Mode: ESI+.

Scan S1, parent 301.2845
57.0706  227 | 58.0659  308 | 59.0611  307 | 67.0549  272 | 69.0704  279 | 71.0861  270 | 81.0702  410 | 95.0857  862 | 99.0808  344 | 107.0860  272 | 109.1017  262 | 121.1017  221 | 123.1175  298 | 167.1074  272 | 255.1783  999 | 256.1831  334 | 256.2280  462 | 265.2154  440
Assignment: Best ion formula, uncertain: C17H37N2O2+. Another ion of the same compound would help confirm this. Confidence 0.61. Retention time: 3.8 min.
Peak assignments: 256.2280 = C15H30NO2+ loss of C2H7N; 123.1175 = C9H15+; 121.1017 = C9H13+; 109.1017 = C8H13+; 107.0860 = C8H11+; 99.0808 = C6H11O+; 95.0857 = C7H11+; 81.0702 = C6H9+; 71.0861 = C5H11+; 69.0704 = C5H9+; 67.0549 = C5H7+; 59.0611 = C2H7N2+; 58.0659 = C3H8N+; 57.0706 = C4H9+

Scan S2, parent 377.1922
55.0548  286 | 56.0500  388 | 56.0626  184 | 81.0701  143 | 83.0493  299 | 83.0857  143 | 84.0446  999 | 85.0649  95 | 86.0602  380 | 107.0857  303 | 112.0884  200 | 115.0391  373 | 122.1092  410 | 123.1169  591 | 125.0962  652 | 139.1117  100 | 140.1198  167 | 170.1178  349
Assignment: Best ion formula, uncertain: C19H30NaO6+. This scan alone may not settle the call. Confidence 0.78. Retention time: 3.9 min.
Peak assignments: 139.1117 = C9H15O+; 125.0962 = C8H13O+; 123.1169 = C9H15+; 115.0391 = C5H7O3+; 107.0857 = C8H11+; 85.0649 = C5H9O+; 83.0857 = C6H11+; 83.0493 = C5H7O+; 81.0701 = C6H9+; 55.0548 = C4H7+

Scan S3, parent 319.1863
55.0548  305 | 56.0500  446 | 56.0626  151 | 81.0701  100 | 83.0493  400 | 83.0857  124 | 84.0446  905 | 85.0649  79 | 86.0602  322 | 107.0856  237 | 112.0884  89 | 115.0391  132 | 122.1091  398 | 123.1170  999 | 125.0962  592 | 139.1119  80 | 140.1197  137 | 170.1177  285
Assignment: C14H27N2O6+; most likely C14H23NO6 as [M+NH4]+. No structure assigned. Another ion of the same compound would help confirm this. Confidence 0.83. Retention time: 3.9 min.
Peak assignments: 170.1177 = C9H16NO2+; 139.1119 = C9H15O+; 125.0962 = C8H13O+; 123.1170 = C9H15+; 115.0391 = C5H7O3+; 107.0856 = C8H11+; 86.0602 = C4H8NO+; 85.0649 = C5H9O+; 84.0446 = C4H6NO+; 83.0857 = C6H11+; 83.0493 = C5H7O+; 81.0701 = C6H9+; 56.0500 = C3H6N+; 55.0548 = C4H7+

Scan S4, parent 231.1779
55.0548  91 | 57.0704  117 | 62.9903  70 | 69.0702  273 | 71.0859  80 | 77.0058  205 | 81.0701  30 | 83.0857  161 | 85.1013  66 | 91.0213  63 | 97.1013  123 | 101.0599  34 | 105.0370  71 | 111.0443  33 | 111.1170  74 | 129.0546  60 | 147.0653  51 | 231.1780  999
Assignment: C13H27OS+; most likely C13H26OS as [M+H]+. No structure assigned. Confidence 0.76. Retention time: 3.9 min.
Candidates for C13H26OS [M+H]+, with the chance of each: 1-sulfinyltridecane, CCCCCCCCCCCCC=S=O, p=11%; not listed, p=89%
Peak assignments: 231.1780 = C13H27OS+ (precursor); 111.1170 = C8H15+; 105.0370 = C4H9OS+; 97.1013 = C7H13+; 91.0213 = C3H7OS+; 85.1013 = C6H13+; 83.0857 = C6H11+; 81.0701 = C6H9+; 77.0058 = C2H5OS+; 71.0859 = C5H11+; 69.0702 = C5H9+; 62.9903 = CH3OS+; 57.0704 = C4H9+; 55.0548 = C4H7+

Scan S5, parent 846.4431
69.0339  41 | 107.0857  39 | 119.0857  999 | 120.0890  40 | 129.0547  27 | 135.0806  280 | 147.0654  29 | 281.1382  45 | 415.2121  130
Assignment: Best ion formula, uncertain: C48H64NO12+. Another ion of the same compound would help confirm this. Confidence 0.71. Retention time: 3.9 min.
Peak assignments: 415.2121 = C24H31O6+; 281.1382 = C15H21O5+; 135.0806 = C9H11O+; 119.0857 = C9H11+; 69.0339 = C4H5O+

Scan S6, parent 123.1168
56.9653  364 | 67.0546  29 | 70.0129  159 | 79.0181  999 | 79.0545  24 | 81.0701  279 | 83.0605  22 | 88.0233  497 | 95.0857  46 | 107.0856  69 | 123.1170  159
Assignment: Best ion formula, uncertain: C9H15+. Much of the strong signal is not assigned to this ion. Retention time: 3.9 min.

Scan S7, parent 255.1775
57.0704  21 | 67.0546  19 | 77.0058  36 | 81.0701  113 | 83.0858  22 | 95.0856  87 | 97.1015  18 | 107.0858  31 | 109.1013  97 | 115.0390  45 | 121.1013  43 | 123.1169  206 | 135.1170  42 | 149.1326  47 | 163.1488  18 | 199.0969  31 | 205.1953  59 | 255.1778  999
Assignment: Best ion formula, uncertain: C15H27OS+. Confidence 0.76. Retention time: 3.9 min.
Peak assignments: 255.1778 = C15H27OS+ (precursor); 205.1953 = C15H25+ loss of H2OS; 163.1488 = C12H19+ loss of C3H8OS; 149.1326 = C11H17+; 135.1170 = C10H15+; 123.1169 = C9H15+; 121.1013 = C9H13+; 109.1013 = C8H13+; 107.0858 = C8H11+; 97.1015 = C7H13+; 95.0856 = C7H11+; 83.0858 = C6H11+; 81.0701 = C6H9+; 77.0058 = C2H5OS+; 67.0546 = C5H7+; 57.0704 = C4H9+

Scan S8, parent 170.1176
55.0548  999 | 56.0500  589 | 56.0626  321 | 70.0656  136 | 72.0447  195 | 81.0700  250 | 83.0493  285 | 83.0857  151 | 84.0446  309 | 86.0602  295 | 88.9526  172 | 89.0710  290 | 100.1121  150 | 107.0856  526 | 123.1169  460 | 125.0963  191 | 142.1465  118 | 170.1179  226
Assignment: C9H16NO2+; most likely C9H15NO2 as [M+H]+. No structure assigned. Confidence 0.81. Retention time: 3.9 min.
Candidates for C9H15NO2 [M+H]+, with the chance of each: CC(C)=CCCC(C)=C[N+](=O)[O-] (in silico), p=11%; not listed, p=89%
Peak assignments: 170.1179 = C9H16NO2+ (precursor); 125.0963 = C8H13O+ loss of CH3NO; 107.0856 = C8H11+ loss of CH5NO2; 100.1121 = C6H14N+ loss of C3H2O2; 86.0602 = C4H8NO+ loss of C5H8O; 84.0446 = C4H6NO+ loss of C5H10O; 83.0857 = C6H11+ loss of C3H5NO2; 83.0493 = C5H7O+ loss of C4H9NO; 81.0700 = C6H9+ loss of C3H7NO2; 72.0447 = C3H6NO+ loss of C6H10O; 70.0656 = C4H8N+; 56.0500 = C3H6N+; 55.0548 = C4H7+

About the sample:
Source given for the study: environmental samples
MS platform: Q Exactive
Study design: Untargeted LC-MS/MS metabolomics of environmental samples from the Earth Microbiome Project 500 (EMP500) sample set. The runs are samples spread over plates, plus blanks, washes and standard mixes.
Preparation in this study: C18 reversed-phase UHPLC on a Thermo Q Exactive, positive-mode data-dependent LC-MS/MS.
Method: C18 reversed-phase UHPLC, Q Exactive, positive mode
Study: EMP 500 Metabolomics
